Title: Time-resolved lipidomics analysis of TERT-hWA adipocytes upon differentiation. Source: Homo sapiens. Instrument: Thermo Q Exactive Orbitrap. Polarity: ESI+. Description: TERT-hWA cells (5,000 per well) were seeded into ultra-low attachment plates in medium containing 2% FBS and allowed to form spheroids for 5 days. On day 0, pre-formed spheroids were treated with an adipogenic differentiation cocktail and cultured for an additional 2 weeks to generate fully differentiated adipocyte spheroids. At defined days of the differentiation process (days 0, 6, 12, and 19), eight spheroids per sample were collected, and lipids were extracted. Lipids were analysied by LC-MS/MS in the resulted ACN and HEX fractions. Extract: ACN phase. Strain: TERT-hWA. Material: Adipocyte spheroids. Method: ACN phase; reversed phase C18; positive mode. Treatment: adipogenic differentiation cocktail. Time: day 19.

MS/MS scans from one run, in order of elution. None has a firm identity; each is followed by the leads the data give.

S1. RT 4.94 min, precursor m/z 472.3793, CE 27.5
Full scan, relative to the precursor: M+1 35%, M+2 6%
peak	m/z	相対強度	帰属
1	57.0707	20	C4H9+
2	80.9486	9
3	82.9458	9
4	90.9773	8
5	97.0064	20
6	102.1284	9
7	136.1798	6
8	163.1472	6
9	181.1369	5
10	203.0706	100	C12H11O3+
11	207.9723	5
12	227.9463	7
13	259.1336	21	C16H19O3+
14	288.8683	6
15	313.7048	7
16	346.8462	10
17	347.2859	6
18	357.0262	7
19	392.0020	5
Result: The ion is C30H50NO3+. A better scan would help confirm this. Estimated probability 0.96.

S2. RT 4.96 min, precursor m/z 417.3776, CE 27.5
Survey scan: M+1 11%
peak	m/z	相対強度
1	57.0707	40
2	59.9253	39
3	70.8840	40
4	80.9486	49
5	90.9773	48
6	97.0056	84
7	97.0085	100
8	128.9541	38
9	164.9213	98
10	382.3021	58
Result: Best ion formula, uncertain: C24H50NO4+. What was isolated is the M+1 isotope of that ion.

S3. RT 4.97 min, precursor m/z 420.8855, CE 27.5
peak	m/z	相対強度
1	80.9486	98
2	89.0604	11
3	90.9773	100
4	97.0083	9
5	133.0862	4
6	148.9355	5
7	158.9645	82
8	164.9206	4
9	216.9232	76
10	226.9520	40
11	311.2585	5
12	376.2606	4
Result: Likely inorganic or metal-containing ion. Estimated probability 0.80. The spectrum may be mixed.

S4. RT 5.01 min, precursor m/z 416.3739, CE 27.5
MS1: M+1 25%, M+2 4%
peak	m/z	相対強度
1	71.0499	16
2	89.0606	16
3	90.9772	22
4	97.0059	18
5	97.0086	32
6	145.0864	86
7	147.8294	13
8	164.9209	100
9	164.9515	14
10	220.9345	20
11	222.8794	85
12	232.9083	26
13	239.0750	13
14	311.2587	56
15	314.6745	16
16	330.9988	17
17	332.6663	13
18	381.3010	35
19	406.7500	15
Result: Best ion formula, uncertain: C24H50NO4+. A better scan would help confirm this. Some main peaks are unassigned, so the spectrum may be mixed.

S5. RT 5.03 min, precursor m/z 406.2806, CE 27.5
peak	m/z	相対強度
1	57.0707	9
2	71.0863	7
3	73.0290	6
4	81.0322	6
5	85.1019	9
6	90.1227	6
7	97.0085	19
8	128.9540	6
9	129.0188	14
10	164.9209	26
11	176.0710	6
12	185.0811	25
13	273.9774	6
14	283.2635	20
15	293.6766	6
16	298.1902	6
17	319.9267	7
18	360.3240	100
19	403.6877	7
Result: Best ion formula, uncertain: C20H40NO7+. Some main peaks are unassigned, so the spectrum may be mixed. The spectrum may be mixed.

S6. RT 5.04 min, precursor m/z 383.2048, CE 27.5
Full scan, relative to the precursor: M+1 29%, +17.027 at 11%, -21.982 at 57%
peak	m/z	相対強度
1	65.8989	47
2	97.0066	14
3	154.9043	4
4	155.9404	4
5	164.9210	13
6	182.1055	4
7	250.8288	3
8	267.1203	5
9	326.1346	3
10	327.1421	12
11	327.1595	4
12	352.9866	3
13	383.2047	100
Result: The ion is C18H32NaO7+. A better scan would help confirm this.

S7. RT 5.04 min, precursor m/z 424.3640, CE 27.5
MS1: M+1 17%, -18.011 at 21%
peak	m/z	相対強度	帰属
1	89.0604	77
2	90.9774	49
3	97.0070	26
4	107.0709	11	C4H11O3+
5	114.1467	8
6	133.0863	100
7	149.0240	10
8	149.1175	17	C7H17O3+
9	150.1576	7
10	177.1126	9
11	220.9347	66
12	239.1493	46	C10H23O6+ (C12H27N lost)
13	269.0242	8
14	288.9229	14
15	294.2548	7
16	306.8518	14
Result: Tentatively Laureth-5, CCCCCCCCCCCCOCCOCCOCCOCCOCCO or a related isomer (C22H46O6, [M+NH4]+). Estimated probability 0.59.
Possible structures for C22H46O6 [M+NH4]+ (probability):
Laureth-5, CCCCCCCCCCCCOCCOCCOCCOCCOCCO: 0.59
CCCCCCCCCCC(C)OCCOCCOCCOCCOCCO: 0.11
none of these: 0.30

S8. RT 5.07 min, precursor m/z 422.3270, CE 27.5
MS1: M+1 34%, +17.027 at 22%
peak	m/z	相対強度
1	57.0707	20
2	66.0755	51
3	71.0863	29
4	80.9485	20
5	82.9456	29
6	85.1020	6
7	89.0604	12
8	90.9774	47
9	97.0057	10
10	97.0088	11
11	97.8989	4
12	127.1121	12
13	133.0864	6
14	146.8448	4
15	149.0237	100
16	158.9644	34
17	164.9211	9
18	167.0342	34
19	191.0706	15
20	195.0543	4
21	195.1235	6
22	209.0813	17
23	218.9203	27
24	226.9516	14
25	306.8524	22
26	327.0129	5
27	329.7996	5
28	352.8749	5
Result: The ion is C25H44NO4+. Some main peaks are unassigned, so the spectrum may be mixed.

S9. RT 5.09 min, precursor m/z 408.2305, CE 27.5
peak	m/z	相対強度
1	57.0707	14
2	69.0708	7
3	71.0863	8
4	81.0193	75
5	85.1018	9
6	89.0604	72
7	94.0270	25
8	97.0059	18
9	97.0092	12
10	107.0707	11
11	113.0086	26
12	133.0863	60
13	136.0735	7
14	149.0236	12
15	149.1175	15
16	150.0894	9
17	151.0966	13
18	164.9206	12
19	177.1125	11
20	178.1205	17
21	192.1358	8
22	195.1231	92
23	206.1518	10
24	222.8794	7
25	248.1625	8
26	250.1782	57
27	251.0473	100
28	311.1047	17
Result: By mass alone: 151.0966 C6H15O4+, 149.1175 C7H17O3+, 133.0863 C6H13O3+, 107.0707 C4H11O3+, 89.0604 C4H9O2+, 85.1018 C6H13+. The spectrum may be mixed.

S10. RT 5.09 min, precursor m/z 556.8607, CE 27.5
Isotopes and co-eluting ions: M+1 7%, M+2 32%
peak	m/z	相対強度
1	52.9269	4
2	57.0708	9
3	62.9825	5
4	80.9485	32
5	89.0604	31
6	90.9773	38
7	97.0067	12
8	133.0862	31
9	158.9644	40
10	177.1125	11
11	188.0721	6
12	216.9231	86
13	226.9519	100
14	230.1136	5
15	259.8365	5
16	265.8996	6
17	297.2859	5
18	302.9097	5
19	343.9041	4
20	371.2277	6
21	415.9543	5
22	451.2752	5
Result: Likely inorganic or metal-containing ion. Estimated probability 0.80.

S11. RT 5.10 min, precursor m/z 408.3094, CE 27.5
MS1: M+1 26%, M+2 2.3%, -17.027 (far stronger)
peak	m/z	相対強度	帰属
1	57.0708	11	C4H9+
2	65.9496	72
3	81.0193	100	CH5O4+
4	89.0604	65
5	90.9774	14
6	94.0270	44	C3H5NNaO+
7	97.0082	16
8	107.0708	13	C4H11O3+
9	113.0089	41
10	122.0582	11	C5H9NNaO+
11	133.0862	56
12	149.0236	19
13	149.1175	11	C7H17O3+
14	150.0893	15	C7H13NNaO+
15	151.0970	10	C6H15O4+
16	164.1051	23	C8H15NNaO+
17	164.9209	13
18	177.1126	12
19	178.1208	15	C9H17NNaO+
20	192.1362	14	C10H19NNaO+
21	195.1232	77
22	204.9133	11
23	206.1521	21	C11H21NNaO+
24	236.1628	10	C12H23NNaO2+ (C10H20O2 lost)
25	250.1784	70	C13H25NNaO2+ (C9H18O2 lost)
26	251.0473	76
27	266.1736	12	C13H25NNaO3+ (C9H18O lost)
28	311.1052	11
Result: Best ion formula, uncertain: C22H43NNaO4+. Estimated probability 0.67.

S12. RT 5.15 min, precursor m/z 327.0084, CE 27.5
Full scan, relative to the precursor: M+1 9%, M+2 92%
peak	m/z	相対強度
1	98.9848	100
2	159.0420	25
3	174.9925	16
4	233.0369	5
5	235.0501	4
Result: Best ion formula, uncertain: C9H19Cl3O4P+.

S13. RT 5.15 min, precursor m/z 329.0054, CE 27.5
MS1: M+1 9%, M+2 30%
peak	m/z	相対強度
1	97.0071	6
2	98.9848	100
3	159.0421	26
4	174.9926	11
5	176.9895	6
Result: Best ion formula, uncertain: C9H19Cl3O4P+. What was isolated is the M+2 isotope of that ion.

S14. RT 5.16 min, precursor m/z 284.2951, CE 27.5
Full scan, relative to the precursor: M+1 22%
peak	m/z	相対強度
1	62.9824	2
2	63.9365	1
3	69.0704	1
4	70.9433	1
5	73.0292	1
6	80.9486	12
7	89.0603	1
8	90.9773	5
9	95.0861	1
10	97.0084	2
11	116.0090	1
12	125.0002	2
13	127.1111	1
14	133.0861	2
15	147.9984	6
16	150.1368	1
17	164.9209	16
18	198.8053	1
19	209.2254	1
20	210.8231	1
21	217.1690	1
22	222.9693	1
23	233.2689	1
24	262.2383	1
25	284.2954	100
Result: By mass alone: 69.0704 C5H9+.

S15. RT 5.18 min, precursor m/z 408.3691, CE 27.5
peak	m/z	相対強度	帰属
1	57.0707	18	C4H9+
2	71.0864	13	C5H11+
3	81.0193	68	CH5O4+
4	87.0811	9	C5H11O+
5	89.0604	100
6	90.9772	18
7	94.0270	24
8	97.0081	14
9	107.0708	18	C4H11O3+
10	113.0089	29
11	133.0862	73
12	136.0736	12
13	149.0236	17
14	149.1174	15	C7H17O3+
15	150.0891	12
16	164.9208	15
17	177.1125	10
18	178.1208	15
19	192.1367	9
20	195.1230	87	C8H19O5+
21	204.9135	14
22	206.1522	14
23	222.8795	11
24	224.8754	8
25	250.1781	52
26	251.0473	88
27	266.1727	9
28	311.1041	13
Result: Best ion formula, uncertain: C22H50NO5+. Estimated probability 0.64. The spectrum may be mixed.
Possible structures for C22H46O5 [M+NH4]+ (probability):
2-[2-[2-(2-tetradecoxyethoxy)ethoxy]ethoxy]ethanol, CCCCCCCCCCCCCCOCCOCCOCCOCCO: 0.39
CCCCCCCCCCCCC(C)OCCOCCOCCOCCO (in silico): 0.03
none of these: 0.58
